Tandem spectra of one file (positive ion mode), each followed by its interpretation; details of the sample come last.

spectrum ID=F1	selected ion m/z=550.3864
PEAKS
184.0731 <100.0> (C5H15NO4P+)
104.1102 <51.3>
264.2735 <20.9>
125.0001 <16.1> (C2H6O4P+)
548.6278 <10.3>
519.3209 <9.3>
367.3138 <9.0>
547.3585 <9.0>
166.0602 <8.3>
533.3768 <8.1>
432.3242 <7.0> (C23H47NO4P+)
547.4982 <7.0>
489.2757 <6.5>
363.2781 <6.4>
283.0640 <6.2>
392.2239 <6.1>
86.1015 <6.0>
379.2777 <5.8>
85.1015 <5.7> (C6H13+)
186.8892 <5.7>
278.2780 <5.7>
297.3040 <5.7>
437.2721 <5.5>
126.0038 <5.2>
446.2735 <5.2>
463.2199 <5.2>
547.4137 <5.2>
90.9745 <5.1>
548.3771 <5.1>
392.2919 <4.8> (C20H43NO4P+)
502.4278 <4.7>
419.2427 <4.5>
252.2704 <4.4>
488.2888 <4.4>
132.9855 <4.1>
186.1970 <4.1>
Assignment: Likely the lipid LPC 20:1 (C28H56NO7P, [M+H]+). Elutes at 6.7 min.

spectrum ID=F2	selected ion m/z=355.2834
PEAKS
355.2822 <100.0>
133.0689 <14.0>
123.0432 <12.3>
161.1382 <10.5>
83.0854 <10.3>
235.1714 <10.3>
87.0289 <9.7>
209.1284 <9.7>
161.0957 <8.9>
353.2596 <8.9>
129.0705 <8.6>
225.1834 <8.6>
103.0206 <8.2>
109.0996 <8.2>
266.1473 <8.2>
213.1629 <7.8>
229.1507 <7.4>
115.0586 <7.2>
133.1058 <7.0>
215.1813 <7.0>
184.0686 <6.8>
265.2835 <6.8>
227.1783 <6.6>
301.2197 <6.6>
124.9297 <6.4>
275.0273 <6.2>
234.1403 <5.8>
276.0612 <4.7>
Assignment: Best ion formula, uncertain: C21H39O4+. This scan alone may not settle the call. Elutes at 6.7 min.

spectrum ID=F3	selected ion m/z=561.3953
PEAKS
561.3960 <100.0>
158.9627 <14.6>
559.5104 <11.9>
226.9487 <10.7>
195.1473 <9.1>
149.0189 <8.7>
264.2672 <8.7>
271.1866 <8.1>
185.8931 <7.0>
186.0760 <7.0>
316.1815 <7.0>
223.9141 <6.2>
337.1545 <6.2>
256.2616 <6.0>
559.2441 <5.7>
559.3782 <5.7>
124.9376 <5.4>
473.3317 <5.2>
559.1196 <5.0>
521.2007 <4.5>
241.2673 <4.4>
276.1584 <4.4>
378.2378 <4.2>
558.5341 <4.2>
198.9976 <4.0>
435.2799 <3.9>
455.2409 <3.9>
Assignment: Best ion formula, uncertain: C28H58NaO9+. This scan alone may not settle the call. Elutes at 6.7 min.

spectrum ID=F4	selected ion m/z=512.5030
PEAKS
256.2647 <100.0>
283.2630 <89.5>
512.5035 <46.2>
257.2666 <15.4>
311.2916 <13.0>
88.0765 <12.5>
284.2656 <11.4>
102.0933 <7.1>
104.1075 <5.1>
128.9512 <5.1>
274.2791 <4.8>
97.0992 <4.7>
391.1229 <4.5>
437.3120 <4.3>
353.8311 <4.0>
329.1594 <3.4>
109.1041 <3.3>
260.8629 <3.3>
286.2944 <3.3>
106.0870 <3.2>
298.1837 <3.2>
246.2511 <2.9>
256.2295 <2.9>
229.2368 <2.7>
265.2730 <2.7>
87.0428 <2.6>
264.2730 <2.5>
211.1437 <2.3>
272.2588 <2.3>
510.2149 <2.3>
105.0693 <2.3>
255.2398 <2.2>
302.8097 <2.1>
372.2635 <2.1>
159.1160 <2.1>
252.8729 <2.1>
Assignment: The ion is C32H66NO3+. This scan alone may not settle the call. Elutes at 6.7 min.

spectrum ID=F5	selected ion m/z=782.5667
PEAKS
184.0752 <100.0> (C12H10NO+)
146.9824 <39.9> (C2H5NaO4P+)
577.5198 <21.6> (C37H69O4+)
782.5676 <17.9> (precursor)
598.5544 <15.1>
378.9180 <13.9>
600.5077 <13.9> (C33H72NNaO4P+)
722.5488 <13.0> (C42H77NO6P+)
86.0962 <12.3> (C5H12N+)
723.4931 <11.7> (C39H73NaO8P+)
599.4985 <11.4>
578.5228 <10.9>
310.9265 <8.7>
724.4961 <8.4>
200.9509 <8.0>
725.5216 <7.3>
478.3199 <6.6>
124.9980 <6.5>
442.2348 <6.5>
446.9022 <6.4>
264.2729 <6.3>
264.9306 <5.9>
560.5495 <5.5>
206.0628 <5.4>
599.5928 <5.3>
779.4227 <4.9>
107.0910 <4.8>
83.0857 <4.6> (C6H11+)
683.6002 <4.6>
749.5436 <4.6>
311.9241 <4.5>
726.5072 <4.5>
97.0998 <4.4>
109.1005 <4.4> (C8H13+)
135.1164 <4.4> (C10H15+)
159.9680 <4.4>
Assignment: Best ion formula, uncertain: C42H82NNaO8P+. Class: Glycerophospholipids. Elutes at 6.8 min.

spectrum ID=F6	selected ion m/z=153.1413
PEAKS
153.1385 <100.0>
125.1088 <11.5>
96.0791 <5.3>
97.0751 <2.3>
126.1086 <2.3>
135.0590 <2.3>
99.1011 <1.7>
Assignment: Best ion formula, uncertain: C9H17N2+. Elutes at 6.8 min.

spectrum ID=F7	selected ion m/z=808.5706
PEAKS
184.0733 <100.0> (C5H15NO4P+)
672.6353 <12.0>
185.0782 <10.7>
124.9979 <8.2>
625.5201 <8.1> (C41H69O4+)
86.0968 <7.8> (C5H12N+)
264.9293 <6.9>
806.5720 <6.5>
756.5415 <6.4>
226.9544 <5.8>
671.6237 <5.7>
146.9821 <4.8>
186.0832 <4.3>
605.5562 <4.1>
750.5575 <3.9>
752.6003 <3.8>
751.5256 <3.6>
164.9575 <3.5>
774.9848 <3.5>
650.4337 <3.4>
604.5408 <3.3>
682.4876 <3.3>
200.9524 <3.1>
505.3912 <3.1>
677.3249 <3.1>
371.0849 <3.1>
672.5762 <3.1>
741.5537 <3.0>
808.5771 <3.0>
364.2974 <3.0>
750.4960 <3.0>
98.9836 <2.8>
627.5280 <2.8>
631.7831 <2.8>
673.6181 <2.8>
163.0647 <2.7>
Assignment: Ion C42H83NO11P+, likely [M+H]+ of C42H82NO11P; structure open. Class: Glycerophospholipids. Elutes at 6.8 min.
Ranked candidates for C42H82NO11P [M+H]+: CCCCCCCCCCCCCCCC(=O)OCC(COP(=O)([O-])OCC[N+](C)(C)C)OC(=O)CCCCCCCC1OOC(CCCCCCCC)O1: 0.44; none of these: 0.56

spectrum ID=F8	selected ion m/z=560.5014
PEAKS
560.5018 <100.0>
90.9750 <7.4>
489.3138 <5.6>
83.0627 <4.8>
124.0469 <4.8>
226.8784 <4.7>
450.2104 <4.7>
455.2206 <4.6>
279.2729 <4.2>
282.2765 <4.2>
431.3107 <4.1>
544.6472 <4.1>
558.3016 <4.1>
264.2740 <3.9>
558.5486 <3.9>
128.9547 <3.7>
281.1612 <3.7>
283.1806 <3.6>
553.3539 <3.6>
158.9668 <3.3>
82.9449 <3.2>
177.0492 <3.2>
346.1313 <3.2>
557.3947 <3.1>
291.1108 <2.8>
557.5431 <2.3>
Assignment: The ion is C34H67NNaO3+. Another ion of the same compound would help confirm this. Elutes at 6.8 min.

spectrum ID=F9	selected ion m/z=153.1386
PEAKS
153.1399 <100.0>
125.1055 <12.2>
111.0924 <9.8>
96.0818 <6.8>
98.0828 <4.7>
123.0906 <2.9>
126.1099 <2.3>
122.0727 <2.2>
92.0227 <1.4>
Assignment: The ion is C9H17N2+. This scan alone may not settle the call. Elutes at 6.8 min.

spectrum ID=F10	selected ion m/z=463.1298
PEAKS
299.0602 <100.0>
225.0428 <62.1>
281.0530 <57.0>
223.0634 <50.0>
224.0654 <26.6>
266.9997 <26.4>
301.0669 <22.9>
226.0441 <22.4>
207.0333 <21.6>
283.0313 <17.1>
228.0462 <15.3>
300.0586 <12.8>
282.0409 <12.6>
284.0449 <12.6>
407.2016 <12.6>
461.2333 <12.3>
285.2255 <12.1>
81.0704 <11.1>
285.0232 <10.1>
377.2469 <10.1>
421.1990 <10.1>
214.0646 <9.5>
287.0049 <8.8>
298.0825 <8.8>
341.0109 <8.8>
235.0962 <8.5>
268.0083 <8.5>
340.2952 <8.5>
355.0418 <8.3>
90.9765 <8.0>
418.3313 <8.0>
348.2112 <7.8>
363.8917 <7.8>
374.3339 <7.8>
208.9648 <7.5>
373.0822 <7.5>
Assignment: Formula: undetermined. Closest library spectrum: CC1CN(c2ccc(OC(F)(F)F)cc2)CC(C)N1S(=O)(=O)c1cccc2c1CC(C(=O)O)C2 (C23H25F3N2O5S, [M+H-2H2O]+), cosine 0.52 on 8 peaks; too weak to name it. Elutes at 6.8 min.

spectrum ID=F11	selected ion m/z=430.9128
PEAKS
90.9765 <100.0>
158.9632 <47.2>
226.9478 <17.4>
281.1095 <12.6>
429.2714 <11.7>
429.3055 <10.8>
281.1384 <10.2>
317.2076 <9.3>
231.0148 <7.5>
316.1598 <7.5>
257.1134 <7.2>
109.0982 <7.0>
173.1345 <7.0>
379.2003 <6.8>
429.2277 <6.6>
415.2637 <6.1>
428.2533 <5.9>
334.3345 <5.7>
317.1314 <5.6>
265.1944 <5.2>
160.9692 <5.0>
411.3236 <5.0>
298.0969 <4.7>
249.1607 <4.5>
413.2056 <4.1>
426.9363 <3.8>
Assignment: Likely inorganic or metal-containing ion. This scan alone may not settle the call. Elutes at 6.9 min.

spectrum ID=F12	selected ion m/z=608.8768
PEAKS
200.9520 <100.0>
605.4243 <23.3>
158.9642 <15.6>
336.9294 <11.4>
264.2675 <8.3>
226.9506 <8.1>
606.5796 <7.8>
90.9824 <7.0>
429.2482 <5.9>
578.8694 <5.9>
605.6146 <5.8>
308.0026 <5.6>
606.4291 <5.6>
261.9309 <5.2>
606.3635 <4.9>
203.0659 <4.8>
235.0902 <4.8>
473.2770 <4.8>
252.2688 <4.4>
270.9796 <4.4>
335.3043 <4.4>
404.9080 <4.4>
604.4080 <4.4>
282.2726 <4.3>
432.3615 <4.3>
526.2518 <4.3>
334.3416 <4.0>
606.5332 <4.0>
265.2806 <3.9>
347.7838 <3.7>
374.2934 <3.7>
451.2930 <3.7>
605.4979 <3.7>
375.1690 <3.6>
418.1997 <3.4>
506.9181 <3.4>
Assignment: Likely inorganic or metal-containing ion. This scan alone may not settle the call. Elutes at 6.9 min.

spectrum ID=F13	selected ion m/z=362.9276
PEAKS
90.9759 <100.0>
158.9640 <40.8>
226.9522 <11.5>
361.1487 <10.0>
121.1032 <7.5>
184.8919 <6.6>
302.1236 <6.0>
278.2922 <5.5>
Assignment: Likely inorganic or metal-containing ion. Elutes at 6.9 min.

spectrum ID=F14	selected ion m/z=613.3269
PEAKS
83.0605 <100.0> (C4H7N2+)
200.9534 <20.5>
343.2178 <12.4> (C24H27N2+)
264.2746 <12.2>
610.4261 <8.4>
378.9094 <8.1>
611.3852 <7.9>
437.2064 <7.2>
201.9526 <6.8>
216.9382 <5.4>
334.2207 <5.4>
368.2145 <5.3>
89.0570 <5.2>
307.3045 <5.0>
359.0102 <4.7>
531.4313 <4.7>
272.9807 <4.5>
307.1007 <4.5>
346.7841 <4.5>
167.0548 <4.3>
237.1175 <4.3>
283.2559 <4.3>
371.1017 <4.2>
189.1317 <4.1>
284.2635 <4.1>
84.0562 <4.0>
260.8499 <4.0>
149.0358 <3.9>
335.2562 <3.9>
184.8926 <3.6>
399.2722 <3.6>
523.2969 <3.6>
237.2338 <3.5>
454.1291 <3.5>
579.3515 <3.5>
611.5809 <3.5>
Assignment: Best ion formula, uncertain: C34H37N12+. This scan alone may not settle the call. Elutes at 6.9 min.

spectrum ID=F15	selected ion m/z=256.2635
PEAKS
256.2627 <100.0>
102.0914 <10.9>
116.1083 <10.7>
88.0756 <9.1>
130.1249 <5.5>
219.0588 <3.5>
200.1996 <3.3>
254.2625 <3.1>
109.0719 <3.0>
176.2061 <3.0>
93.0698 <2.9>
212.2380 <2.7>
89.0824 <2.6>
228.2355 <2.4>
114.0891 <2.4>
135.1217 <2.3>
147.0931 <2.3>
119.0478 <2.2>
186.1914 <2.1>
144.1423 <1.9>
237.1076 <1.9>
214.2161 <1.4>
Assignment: Ion C16H34NO+, likely [M+H]+ of C16H33NO; structure open. Elutes at 6.9 min.

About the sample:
Sample origin: Cutibacterium acnes
MS platform: maXis
Sample: method: polar C18 reverse phase, positive ESI, maXis Q-ToF; strain: Propionibacterium acnes HL050PA2; time: 72 h anaerobic incubation; extract: methanol; material: bacterial culture; medium: fecal culture medium with bile salts
Dataset: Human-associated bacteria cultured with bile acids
